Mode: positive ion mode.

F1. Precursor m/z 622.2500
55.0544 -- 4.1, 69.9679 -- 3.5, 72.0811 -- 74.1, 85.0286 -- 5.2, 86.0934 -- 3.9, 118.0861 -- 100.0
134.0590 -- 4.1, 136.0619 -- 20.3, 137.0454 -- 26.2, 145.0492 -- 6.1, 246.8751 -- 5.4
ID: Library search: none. No formula scored well. Low-mass fragments fit 137.0454 C5H5N4O+, 136.0619 C5H6N5+, 118.0861 C5H12NO2+, 85.0286 C4H5O2+, 72.0811 C4H10N+. It comes off at 20 s.

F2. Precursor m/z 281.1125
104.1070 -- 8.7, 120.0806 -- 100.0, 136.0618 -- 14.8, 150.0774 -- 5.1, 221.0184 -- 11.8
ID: Likely H-phe-asp-oh, NC(Cc1ccccc1)C(=O)NC(CC(=O)O)C(=O)O or a close isomer (C13H16N2O5, [M+H]+). Class: Carboxylic acids and derivatives. It comes off at 28 s.
Annotated peaks: 120.0806 = C8H10N+
Ranked candidates for C13H16N2O5 [M+H]+: 0.78 H-phe-asp-oh, NC(Cc1ccccc1)C(=O)NC(CC(=O)O)C(=O)O | 0.22 other

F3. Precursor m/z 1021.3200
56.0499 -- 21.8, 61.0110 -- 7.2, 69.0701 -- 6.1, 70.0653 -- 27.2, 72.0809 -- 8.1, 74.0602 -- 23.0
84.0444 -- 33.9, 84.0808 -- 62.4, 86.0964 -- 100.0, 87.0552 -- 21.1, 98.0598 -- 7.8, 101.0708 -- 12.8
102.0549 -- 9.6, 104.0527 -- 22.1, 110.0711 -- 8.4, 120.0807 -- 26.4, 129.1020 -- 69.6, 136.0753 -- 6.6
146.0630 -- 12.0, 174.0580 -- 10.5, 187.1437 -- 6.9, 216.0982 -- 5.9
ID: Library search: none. No formula scored well. Low-mass fragments fit 136.0753 C8H10NO+, 129.1020 C6H13N2O+, 120.0807 C8H10N+, 110.0711 C5H8N3+, 102.0549 C4H8NO2+, 101.0708 C4H9N2O+, 98.0598 C5H8NO+, 87.0552 C3H7N2O+, 86.0964 C5H12N+, 84.0808 C5H10N+, 84.0444 C4H6NO+, 74.0602 C3H8NO+, 72.0809 C4H10N+, 70.0653 C4H8N+, 69.0701 C5H9+, 56.0499 C3H6N+. It comes off at 247 s.

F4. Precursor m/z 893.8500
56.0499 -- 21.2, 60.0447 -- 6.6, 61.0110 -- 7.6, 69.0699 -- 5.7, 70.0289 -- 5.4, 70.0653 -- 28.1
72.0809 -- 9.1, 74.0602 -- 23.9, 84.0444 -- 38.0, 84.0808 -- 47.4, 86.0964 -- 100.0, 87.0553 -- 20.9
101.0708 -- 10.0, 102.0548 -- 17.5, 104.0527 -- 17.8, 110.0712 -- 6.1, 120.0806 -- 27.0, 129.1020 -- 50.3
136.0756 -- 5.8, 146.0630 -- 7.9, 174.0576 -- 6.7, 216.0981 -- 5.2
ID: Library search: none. No formula scored well. Low-mass fragments fit 136.0756 C8H10NO+, 129.1020 C6H13N2O+, 120.0806 C8H10N+, 110.0712 C5H8N3+, 102.0548 C4H8NO2+, 101.0708 C4H9N2O+, 87.0553 C3H7N2O+, 86.0964 C5H12N+, 84.0808 C5H10N+, 84.0444 C4H6NO+, 74.0602 C3H8NO+, 72.0809 C4H10N+, 70.0653 C4H8N+, 70.0289 C3H4NO+, 69.0699 C5H9+, 60.0447 C2H6NO+, 56.0499 C3H6N+. It comes off at 251 s.

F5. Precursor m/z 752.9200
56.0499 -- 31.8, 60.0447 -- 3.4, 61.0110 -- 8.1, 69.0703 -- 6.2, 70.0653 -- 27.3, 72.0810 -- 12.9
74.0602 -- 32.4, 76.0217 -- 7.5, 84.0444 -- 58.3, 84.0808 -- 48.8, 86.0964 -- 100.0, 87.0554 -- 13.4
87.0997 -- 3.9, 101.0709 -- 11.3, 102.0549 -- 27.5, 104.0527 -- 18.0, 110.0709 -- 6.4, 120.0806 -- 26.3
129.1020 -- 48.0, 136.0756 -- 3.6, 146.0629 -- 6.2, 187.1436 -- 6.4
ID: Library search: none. No formula scored well. Low-mass fragments fit 129.1020 C6H13N2O+, 120.0806 C8H10N+, 110.0709 C5H8N3+, 102.0549 C4H8NO2+, 101.0709 C4H9N2O+, 87.0554 C3H7N2O+, 86.0964 C5H12N+, 84.0808 C5H10N+, 84.0444 C4H6NO+, 74.0602 C3H8NO+, 72.0810 C4H10N+, 70.0653 C4H8N+, 69.0703 C5H9+, 56.0499 C3H6N+. It comes off at 254 s.

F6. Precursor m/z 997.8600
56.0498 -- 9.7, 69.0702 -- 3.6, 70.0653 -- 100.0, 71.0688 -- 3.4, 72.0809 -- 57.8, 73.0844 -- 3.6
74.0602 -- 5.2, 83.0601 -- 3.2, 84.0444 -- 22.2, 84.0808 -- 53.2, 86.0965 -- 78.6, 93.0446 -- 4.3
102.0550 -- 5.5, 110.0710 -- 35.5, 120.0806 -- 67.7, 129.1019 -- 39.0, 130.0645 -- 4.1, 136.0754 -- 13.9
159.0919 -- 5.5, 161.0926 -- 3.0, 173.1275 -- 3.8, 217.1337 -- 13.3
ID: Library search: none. No formula scored well. Low-mass fragments fit 159.0919 C10H11N2+, 136.0754 C8H10NO+, 129.1019 C6H13N2O+, 120.0806 C8H10N+, 110.0710 C5H8N3+, 102.0550 C4H8NO2+, 86.0965 C5H12N+, 84.0808 C5H10N+, 84.0444 C4H6NO+, 74.0602 C3H8NO+, 72.0809 C4H10N+, 70.0653 C4H8N+, 56.0498 C3H6N+. It comes off at 272 s.

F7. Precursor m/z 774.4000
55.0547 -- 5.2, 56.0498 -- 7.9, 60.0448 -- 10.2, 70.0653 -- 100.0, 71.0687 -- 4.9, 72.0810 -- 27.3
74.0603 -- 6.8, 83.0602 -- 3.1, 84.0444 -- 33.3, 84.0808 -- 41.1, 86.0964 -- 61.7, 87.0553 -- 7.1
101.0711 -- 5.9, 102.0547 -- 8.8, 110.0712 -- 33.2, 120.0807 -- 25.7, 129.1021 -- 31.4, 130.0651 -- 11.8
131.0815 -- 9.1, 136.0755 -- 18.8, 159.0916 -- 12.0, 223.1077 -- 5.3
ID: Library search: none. No formula scored well. Low-mass fragments fit 159.0916 C10H11N2+, 136.0755 C8H10NO+, 131.0815 C5H11N2O2+, 130.0651 C9H8N+, 129.1021 C6H13N2O+, 120.0807 C8H10N+, 110.0712 C5H8N3+, 102.0547 C4H8NO2+, 101.0711 C4H9N2O+, 87.0553 C3H7N2O+, 86.0964 C5H12N+, 84.0808 C5H10N+, 84.0444 C4H6NO+, 74.0603 C3H8NO+, 72.0810 C4H10N+, 70.0653 C4H8N+, 60.0448 C2H6NO+, 56.0498 C3H6N+, 55.0547 C4H7+. It comes off at 273 s.

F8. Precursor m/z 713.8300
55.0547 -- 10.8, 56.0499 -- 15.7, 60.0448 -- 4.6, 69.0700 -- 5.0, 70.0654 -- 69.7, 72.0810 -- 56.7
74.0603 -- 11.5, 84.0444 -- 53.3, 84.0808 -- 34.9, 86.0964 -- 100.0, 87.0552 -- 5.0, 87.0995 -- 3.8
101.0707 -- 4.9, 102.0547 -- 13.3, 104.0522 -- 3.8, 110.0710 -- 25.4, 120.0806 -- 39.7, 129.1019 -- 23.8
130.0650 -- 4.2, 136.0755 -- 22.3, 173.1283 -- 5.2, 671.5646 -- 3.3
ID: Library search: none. No formula scored well. Low-mass fragments fit 173.1283 C8H17N2O2+, 136.0755 C8H10NO+, 129.1019 C6H13N2O+, 120.0806 C8H10N+, 110.0710 C5H8N3+, 102.0547 C4H8NO2+, 86.0964 C5H12N+, 84.0808 C5H10N+, 84.0444 C4H6NO+, 74.0603 C3H8NO+, 72.0810 C4H10N+, 70.0654 C4H8N+, 56.0499 C3H6N+, 55.0547 C4H7+. It comes off at 284 s.

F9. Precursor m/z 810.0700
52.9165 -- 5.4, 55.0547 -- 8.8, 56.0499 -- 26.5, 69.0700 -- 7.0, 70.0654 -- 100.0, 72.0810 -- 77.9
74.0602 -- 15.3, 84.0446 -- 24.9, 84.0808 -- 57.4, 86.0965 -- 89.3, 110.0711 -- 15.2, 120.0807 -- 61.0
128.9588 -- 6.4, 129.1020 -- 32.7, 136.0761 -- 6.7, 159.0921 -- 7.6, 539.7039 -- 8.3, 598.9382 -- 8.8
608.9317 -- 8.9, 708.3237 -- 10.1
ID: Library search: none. No formula scored well. Low-mass fragments fit 159.0921 C10H11N2+, 136.0761 C8H10NO+, 129.1020 C6H13N2O+, 120.0807 C8H10N+, 110.0711 C5H8N3+, 86.0965 C5H12N+, 84.0808 C5H10N+, 84.0446 C4H6NO+, 74.0602 C3H8NO+, 72.0810 C4H10N+, 70.0654 C4H8N+, 69.0700 C5H9+, 56.0499 C3H6N+, 55.0547 C4H7+. It comes off at 303 s.

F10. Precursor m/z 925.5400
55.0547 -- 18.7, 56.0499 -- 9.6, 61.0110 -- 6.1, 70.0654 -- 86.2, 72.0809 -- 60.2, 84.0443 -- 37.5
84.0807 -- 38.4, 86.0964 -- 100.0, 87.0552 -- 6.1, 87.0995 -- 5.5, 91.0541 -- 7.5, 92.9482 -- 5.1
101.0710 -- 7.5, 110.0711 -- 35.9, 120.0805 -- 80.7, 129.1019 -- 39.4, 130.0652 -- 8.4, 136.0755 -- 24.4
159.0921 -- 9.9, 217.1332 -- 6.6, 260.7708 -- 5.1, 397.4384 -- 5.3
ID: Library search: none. No formula scored well. Low-mass fragments fit 159.0921 C10H11N2+, 136.0755 C8H10NO+, 130.0652 C9H8N+, 129.1019 C6H13N2O+, 120.0805 C8H10N+, 110.0711 C5H8N3+, 101.0710 C4H9N2O+, 91.0541 C7H7+, 87.0552 C3H7N2O+, 86.0964 C5H12N+, 84.0807 C5H10N+, 84.0443 C4H6NO+, 72.0809 C4H10N+, 70.0654 C4H8N+, 56.0499 C3H6N+, 55.0547 C4H7+. It comes off at 319 s.

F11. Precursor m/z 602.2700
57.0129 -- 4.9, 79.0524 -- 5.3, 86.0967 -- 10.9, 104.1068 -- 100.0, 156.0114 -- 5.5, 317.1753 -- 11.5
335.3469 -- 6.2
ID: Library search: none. No formula scored well. Low-mass fragments fit 104.1068 C5H14NO+, 86.0967 C5H12N+. It comes off at 346 s.

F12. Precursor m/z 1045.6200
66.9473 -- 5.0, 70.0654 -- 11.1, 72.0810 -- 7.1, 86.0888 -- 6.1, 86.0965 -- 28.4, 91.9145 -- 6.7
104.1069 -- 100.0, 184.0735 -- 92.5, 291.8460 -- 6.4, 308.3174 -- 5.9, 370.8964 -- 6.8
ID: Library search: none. No formula scored well. Low-mass fragments fit 104.1069 C5H14NO+, 86.0965 C5H12N+, 72.0810 C4H10N+, 70.0654 C4H8N+. It comes off at 363 s.

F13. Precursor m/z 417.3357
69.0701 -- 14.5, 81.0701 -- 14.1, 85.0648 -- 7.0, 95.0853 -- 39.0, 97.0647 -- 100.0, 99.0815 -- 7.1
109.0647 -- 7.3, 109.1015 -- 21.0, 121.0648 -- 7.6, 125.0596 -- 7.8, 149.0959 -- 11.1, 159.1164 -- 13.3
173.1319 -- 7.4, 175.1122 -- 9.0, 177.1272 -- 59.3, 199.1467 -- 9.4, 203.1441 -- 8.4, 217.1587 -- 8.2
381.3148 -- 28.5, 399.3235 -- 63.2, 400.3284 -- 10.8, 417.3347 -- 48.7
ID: Ion C27H45O3+, likely [M+H]+ of C27H44O3; structure open. Class: Steroids and steroid derivatives. It comes off at 390 s.
Annotated peaks: 69.0701 = C5H9+ | 81.0701 = C6H9+ | 85.0648 = C5H9O+ | 95.0853 = C7H11+ | 97.0647 = C6H9O+ | 109.0647 = C7H9O+ | 109.1015 = C8H13+ | 121.0648 = C8H9O+ | 125.0596 = C7H9O2+ | 149.0959 = C10H13O+ | 159.1164 = C12H15+ | 173.1319 = C13H17+ | 175.1122 = C12H15O+ | 177.1272 = C12H17O+ | 217.1587 = C15H21O+ | 381.3148 = C27H41O+ | 417.3347 = C27H45O3+ precursor
Ranked candidates for C27H44O3 [M+H]+: 0.25 7alpha,26-dihydroxycholest-4-en-3-one, CC(CO)CCCC(C)C1CCC2C3C(O)CC4=CC(=O)CCC4(C)C3CCC12C | 0.05 7alpha,25-dihydroxy-4-cholesten-3-one, CC(CCCC(C)(C)O)C1CCC2C3C(O)CC4=CC(=O)CCC4(C)C3CCC12C | 0.04 CC12CCC(=O)C=C1CC(CCCCCCCO)C1C2CCC2(C)C1CCC2(C)O | 0.03 7alpha,24-dihydroxycholest-4-en-3-one, CC(C)C(O)CCC(C)C1CCC2C3C(O)CC4=CC(=O)CCC4(C)C3CCC12C | 0.63 other

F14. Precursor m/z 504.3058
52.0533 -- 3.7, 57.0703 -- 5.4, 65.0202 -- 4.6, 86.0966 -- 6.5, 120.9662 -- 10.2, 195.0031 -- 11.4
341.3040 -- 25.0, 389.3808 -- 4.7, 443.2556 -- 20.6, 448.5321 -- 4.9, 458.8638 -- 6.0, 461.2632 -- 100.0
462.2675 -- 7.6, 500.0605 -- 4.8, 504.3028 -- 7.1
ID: Likely the lipid LPE 18:0 (C23H48NO7P, [M+Na]+). A better scan would help confirm this. It comes off at 407 s.
Annotated peaks: 57.0703 = C4H9+ | 86.0966 = C5H12N+ | 195.0031 = C3H9NaO6P+ | 341.3040 = C21H41O3+ | 461.2632 = C21H43NaO7P+ | 504.3028 = C23H48NNaO7P+ precursor

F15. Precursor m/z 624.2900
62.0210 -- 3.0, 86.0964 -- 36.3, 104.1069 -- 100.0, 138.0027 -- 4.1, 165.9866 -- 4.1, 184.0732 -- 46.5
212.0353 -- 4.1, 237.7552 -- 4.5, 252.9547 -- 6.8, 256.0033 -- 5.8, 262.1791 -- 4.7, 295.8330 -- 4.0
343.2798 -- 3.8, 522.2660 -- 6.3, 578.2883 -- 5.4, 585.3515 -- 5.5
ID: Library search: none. No formula scored well. Low-mass fragments fit 104.1069 C5H14NO+, 86.0964 C5H12N+. It comes off at 411 s.

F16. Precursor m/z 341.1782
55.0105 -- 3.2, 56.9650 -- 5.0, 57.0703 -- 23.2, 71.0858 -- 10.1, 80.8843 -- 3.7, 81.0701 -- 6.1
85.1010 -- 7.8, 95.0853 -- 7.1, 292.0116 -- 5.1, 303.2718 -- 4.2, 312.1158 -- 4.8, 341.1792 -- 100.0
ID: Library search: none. No formula scored well. Low-mass fragments fit 95.0853 C7H11+, 85.1010 C6H13+, 81.0701 C6H9+, 71.0858 C5H11+, 57.0703 C4H9+. It comes off at 448 s.

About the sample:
Species: Mus musculus
MS platform: Q Exactive
Preparation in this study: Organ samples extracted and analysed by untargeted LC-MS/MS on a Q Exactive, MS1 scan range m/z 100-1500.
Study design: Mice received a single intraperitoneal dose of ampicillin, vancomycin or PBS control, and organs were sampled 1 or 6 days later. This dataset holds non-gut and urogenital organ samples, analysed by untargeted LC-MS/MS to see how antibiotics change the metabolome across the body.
Material: liver
Sex: female
Data set: ABX 3D Mouse Plates 22-28
